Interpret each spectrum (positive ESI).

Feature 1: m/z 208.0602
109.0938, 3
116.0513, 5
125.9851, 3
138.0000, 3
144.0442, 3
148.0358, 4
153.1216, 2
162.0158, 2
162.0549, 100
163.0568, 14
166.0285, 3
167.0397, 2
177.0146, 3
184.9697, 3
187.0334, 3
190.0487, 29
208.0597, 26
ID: C10H10NO4+; most likely C10H9NO4 as [M+H]+. No structure assigned. This scan alone may not settle the call. (p = 0.92). RT = 1.5 min.
Peaks:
- 162.0549: C9H8NO2+ loss of CH2O2
- 190.0487: C10H8NO3+ loss of H2O
- 208.0597: C10H10NO4+ precursor
Candidates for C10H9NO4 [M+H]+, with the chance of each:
- 0.15 2-(6-hydroxy-2-oxo-1,3-dihydroindol-3-yl)acetic acid, O=C(O)CC1C(=O)Nc2cc(O)ccc21
- 0.06 2-(5-hydroxy-2-oxo-1,3-dihydroindol-3-yl)acetic acid, O=C(O)CC1C(=O)Nc2ccc(O)cc21 (in silico)
- 0.79 other

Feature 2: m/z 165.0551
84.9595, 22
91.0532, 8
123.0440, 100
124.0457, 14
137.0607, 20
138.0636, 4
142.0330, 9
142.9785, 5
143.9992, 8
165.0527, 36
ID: Tentative composition C9H9O3+. This scan alone may not settle the call. (p = 0.65). RT = 1.5 min.
Peaks:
- 91.0532: C7H7+ loss of C2H2O3
- 123.0440: C7H7O2+ loss of C2H2O
- 137.0607: C8H9O2+ loss of CO

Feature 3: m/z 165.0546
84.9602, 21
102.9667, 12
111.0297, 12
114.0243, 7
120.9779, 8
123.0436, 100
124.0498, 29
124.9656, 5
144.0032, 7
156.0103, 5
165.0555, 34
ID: Tentative composition C9H9O3+. This scan alone may not settle the call. (p = 0.77). RT = 1.4 min.
Peaks:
- 123.0436: C7H7O2+ loss of C2H2O
- 165.0555: C9H9O3+ precursor

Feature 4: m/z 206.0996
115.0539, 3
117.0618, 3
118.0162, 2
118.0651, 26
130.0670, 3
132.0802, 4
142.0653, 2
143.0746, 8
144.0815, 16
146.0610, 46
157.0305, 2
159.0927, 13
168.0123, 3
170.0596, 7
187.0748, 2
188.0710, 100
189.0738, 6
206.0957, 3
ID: Fragments with one fitting formula: 144.0815 C10H10N+, 118.0651 C8H8N+. Formula: undetermined. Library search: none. RT = 1.0 min

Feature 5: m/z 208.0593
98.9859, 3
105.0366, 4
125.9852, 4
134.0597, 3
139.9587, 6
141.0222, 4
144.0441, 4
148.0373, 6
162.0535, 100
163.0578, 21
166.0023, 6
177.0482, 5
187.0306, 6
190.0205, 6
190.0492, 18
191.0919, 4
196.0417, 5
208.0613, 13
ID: Composition C10H10NO4+; not identified further. This scan alone may not settle the call. RT = 1.5 min

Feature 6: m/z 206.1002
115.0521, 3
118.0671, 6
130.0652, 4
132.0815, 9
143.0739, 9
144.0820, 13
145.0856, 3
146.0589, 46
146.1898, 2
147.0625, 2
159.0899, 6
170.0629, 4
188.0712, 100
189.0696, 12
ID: Fragments with one fitting formula: 144.0820 C10H10N+, 132.0815 C9H10N+. Formula: undetermined. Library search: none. RT = 0.9 min

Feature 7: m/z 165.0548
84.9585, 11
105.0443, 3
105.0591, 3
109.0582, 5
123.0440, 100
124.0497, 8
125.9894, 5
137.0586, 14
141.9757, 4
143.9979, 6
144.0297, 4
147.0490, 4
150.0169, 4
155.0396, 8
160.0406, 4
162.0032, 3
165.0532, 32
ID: Tentative composition C9H9O3+. This scan alone may not settle the call. (p = 0.86). RT = 1.5 min.
Peaks:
- 123.0440: C7H7O2+ loss of C2H2O
- 137.0586: C8H9O2+ loss of CO
- 165.0532: C9H9O3+ precursor

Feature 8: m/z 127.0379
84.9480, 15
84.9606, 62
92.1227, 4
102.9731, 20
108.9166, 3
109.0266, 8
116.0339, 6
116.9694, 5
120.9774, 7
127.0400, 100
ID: Tentative composition C6H7O3+. This scan alone may not settle the call. RT = 1.3 min

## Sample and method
Species: Homo sapiens
MS platform: impact
Preparation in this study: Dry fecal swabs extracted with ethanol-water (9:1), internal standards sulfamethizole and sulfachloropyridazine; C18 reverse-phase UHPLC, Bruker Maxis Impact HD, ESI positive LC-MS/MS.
Run details: method: C18 reverse phase, ESI positive, Maxis Impact HD; material: feces; clinical group: healthy; extract: ethanol-water (9:1); time: day 24
Study: Malawi Legume Study
